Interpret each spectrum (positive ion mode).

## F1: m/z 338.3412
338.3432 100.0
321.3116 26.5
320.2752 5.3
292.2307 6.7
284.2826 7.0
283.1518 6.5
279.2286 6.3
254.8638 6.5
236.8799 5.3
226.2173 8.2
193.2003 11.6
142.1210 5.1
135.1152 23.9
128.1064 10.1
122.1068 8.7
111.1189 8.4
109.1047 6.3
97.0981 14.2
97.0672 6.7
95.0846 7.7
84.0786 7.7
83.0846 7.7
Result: Tentative composition C22H44NO+. RT 7.7 min.

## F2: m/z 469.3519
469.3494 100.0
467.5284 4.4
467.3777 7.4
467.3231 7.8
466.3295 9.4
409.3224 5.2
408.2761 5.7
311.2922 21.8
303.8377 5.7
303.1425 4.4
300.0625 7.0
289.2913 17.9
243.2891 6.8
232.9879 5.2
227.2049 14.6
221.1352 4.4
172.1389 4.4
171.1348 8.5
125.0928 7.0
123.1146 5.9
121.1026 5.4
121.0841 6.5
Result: Tentative composition C27H49O6+. A better scan would help confirm this. RT 7.9 min.

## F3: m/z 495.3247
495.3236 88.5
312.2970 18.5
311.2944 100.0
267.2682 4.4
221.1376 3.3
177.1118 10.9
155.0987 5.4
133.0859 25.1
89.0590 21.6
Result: By mass alone: 89.0590 C4H9O2+. Possible markers: 89.0590 (polyethylene glycol unit). RT 7.9 min.

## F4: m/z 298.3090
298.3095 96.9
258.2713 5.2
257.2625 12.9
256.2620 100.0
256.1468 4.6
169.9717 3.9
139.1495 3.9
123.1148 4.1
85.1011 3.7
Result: Ion C19H40NO+, likely [M+H]+ of C19H39NO; structure open. A better scan would help confirm this. RT 7.9 min.
Peaks: 256.2620 C16H34NO+ (loss of C3H6); 298.3095 C19H40NO+ (precursor)

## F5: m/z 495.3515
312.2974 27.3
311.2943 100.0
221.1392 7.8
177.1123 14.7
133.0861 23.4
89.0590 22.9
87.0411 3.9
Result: By mass alone: 89.0590 C4H9O2+. Possible markers: 89.0590 (polyethylene glycol unit). RT 7.9 min.

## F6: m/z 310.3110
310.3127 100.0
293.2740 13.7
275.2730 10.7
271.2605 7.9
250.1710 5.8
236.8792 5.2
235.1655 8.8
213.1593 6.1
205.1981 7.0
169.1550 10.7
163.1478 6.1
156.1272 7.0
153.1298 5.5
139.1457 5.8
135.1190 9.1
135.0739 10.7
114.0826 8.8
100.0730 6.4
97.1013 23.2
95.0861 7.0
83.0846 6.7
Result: Precursor loses H2O + NH3 to 275.2730. By mass alone: 97.1013 C7H13+, 95.0861 C7H11+, 83.0846 C6H11+. RT 7.8 min.

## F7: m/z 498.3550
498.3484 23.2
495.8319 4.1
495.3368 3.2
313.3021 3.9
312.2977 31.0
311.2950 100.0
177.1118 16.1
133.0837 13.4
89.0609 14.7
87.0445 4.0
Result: Tentative composition C24H53NO7P+. A better scan would help confirm this. RT 7.9 min.
Peaks: 87.0445 C4H7O2+; 311.2950 C20H39O2+
Possible structures for C24H49O7P [M+NH4]+ (probability): 0.24 CCCCCCCCC=CCCCCCCCCOCCOCCOCCOP(=O)(O)O; 0.76 something else

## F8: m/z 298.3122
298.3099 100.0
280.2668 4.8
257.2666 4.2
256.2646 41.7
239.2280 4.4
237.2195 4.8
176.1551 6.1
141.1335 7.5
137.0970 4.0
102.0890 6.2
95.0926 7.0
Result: Composition C19H40NO+; not identified further. A better scan would help confirm this. RT 7.9 min.

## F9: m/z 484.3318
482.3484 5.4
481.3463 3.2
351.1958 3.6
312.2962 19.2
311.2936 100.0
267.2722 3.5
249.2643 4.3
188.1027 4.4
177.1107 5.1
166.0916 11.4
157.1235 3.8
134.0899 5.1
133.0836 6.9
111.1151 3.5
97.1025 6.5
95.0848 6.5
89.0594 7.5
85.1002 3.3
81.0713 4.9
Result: By mass alone: 95.0848 C7H11+, 89.0594 C4H9O2+. RT 7.9 min.

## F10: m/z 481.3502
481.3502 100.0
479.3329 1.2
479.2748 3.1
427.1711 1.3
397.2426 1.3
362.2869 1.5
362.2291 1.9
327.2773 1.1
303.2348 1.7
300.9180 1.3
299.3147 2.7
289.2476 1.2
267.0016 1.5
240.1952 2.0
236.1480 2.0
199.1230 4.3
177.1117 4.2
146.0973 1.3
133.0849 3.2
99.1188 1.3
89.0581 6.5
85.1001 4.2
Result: Composition C26H50NaO6+; not identified further. This ion alone may not settle the call. RT 7.7 min.

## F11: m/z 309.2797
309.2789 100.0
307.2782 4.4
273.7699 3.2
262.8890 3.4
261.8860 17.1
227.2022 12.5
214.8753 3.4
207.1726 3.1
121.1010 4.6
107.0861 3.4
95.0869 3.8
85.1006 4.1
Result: Tentative composition C20H37O2+. RT 7.7 min.

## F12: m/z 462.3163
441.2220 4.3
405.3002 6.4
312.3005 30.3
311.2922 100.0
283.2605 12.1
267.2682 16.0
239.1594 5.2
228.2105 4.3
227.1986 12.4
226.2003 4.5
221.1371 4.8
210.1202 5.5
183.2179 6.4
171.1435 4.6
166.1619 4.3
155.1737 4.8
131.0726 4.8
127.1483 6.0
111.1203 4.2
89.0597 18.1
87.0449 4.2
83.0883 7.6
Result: By mass alone: 127.1483 C9H19+, 89.0597 C4H9O2+. Possible markers: 89.0597 (polyethylene glycol unit). RT 8.0 min.

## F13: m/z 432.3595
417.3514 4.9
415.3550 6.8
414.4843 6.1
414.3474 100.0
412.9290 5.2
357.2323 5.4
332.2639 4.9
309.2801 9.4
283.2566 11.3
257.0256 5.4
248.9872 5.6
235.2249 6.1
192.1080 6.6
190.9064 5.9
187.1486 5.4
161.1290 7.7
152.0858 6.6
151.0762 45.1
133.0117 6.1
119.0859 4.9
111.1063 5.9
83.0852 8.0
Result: Tentative composition C26H46N3O2+. A better scan would help confirm this. RT 7.8 min.
Peaks: 83.0852 C6H11+; 119.0859 C9H11+; 161.1290 C7H17N2O2+; 187.1486 C14H19+; 309.2801 C20H37O2+; 414.3474 C26H44N3O+ (loss of H2O)

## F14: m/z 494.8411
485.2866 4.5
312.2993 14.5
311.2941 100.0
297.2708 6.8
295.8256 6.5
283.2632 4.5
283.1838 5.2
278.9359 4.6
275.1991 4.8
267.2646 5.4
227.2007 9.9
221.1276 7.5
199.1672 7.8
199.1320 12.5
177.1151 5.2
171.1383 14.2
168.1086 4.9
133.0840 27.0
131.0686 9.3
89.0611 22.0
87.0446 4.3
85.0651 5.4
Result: By mass alone: 171.1383 C10H19O2+, 85.0651 C5H9O+. RT 7.9 min.

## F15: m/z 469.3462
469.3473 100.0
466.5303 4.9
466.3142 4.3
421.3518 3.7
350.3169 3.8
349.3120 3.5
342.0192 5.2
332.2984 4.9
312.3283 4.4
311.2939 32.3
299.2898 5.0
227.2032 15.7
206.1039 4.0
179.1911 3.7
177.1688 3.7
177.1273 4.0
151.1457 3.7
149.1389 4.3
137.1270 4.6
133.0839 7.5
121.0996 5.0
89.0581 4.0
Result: By mass alone: 149.1389 C5H17N4O+. RT 7.9 min.

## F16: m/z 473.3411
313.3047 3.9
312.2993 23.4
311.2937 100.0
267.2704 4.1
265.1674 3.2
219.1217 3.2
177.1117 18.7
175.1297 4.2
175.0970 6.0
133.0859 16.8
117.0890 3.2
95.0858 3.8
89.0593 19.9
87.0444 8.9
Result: [M+Na]+ of C31H46O2; probably Phylloquinone, CC(=CCC1=C(C)C(=O)c2ccccc2C1=O)CCCC(C)CCCC(C)CCCC(C)C or a near isomer. A better scan would help confirm this. RT 7.9 min.
Peaks: 87.0444 C4H7O2+; 311.2937 C20H39O2+
Possible structures for C31H46O2 [M+Na]+ (probability): 0.41 Phylloquinone, CC(=CCC1=C(C)C(=O)c2ccccc2C1=O)CCCC(C)CCCC(C)CCCC(C)C; 0.59 something else

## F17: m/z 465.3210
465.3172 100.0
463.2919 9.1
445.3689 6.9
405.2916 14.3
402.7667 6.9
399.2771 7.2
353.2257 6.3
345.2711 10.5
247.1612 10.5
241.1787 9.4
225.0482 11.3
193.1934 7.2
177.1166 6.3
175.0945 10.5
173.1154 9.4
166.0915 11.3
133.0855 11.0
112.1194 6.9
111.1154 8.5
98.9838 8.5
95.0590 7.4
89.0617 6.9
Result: Tentative composition C25H46NaO6+. A better scan would help confirm this. RT 7.7 min.

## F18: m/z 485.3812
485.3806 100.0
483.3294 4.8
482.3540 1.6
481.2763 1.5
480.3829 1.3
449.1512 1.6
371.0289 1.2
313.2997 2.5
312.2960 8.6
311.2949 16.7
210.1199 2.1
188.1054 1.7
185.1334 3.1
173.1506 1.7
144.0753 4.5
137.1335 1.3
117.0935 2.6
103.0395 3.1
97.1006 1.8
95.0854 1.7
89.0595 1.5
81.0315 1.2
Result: Tentative composition C28H53O6+. A better scan would help confirm this. RT 7.9 min.

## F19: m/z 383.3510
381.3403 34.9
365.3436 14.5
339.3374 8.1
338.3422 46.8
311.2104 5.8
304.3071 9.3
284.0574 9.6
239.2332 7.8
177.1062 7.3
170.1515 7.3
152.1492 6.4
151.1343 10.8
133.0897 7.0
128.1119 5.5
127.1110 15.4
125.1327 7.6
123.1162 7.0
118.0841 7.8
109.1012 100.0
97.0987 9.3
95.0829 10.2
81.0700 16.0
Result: Tentative composition C24H47O3+. RT 7.8 min.
Peaks: 81.0700 C6H9+; 109.1012 C8H13+; 123.1162 C9H15+; 125.1327 C9H17+; 127.1110 C8H15O+

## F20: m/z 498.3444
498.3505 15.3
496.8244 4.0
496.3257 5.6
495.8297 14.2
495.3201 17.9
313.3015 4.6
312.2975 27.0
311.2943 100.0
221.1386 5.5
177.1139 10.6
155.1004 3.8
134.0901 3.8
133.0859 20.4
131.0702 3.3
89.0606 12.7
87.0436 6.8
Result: By mass alone: 87.0436 C4H7O2+. RT 7.9 min.

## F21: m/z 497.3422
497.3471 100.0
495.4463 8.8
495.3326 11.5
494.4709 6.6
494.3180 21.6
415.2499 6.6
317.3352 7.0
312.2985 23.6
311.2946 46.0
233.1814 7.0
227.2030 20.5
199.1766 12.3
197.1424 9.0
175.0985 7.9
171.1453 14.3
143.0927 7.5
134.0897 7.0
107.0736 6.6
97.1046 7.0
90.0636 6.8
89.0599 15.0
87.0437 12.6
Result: Tentative composition C26H50NaO7+. This ion alone may not settle the call. RT 7.9 min.

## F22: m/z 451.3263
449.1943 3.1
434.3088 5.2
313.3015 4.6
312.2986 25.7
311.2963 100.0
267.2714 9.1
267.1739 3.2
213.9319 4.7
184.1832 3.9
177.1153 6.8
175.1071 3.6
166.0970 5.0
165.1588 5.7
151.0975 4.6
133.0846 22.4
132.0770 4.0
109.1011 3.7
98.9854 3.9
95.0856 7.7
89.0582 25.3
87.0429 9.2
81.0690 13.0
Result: By mass alone: 95.0856 C7H11+, 87.0429 C4H7O2+, 81.0690 C6H9+. RT 8.0 min.

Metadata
Species: Homo sapiens
Instrument: maXis impact HD
Study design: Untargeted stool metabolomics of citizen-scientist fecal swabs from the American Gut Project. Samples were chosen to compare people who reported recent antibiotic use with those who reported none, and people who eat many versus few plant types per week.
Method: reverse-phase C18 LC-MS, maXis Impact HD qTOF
Extract: 90% ethanol-water
Material: stool (fecal swab)
Dataset: American Gut Phase 1 - Metabolomics
Keywords: human, stool, fecal, metabolome
Accession: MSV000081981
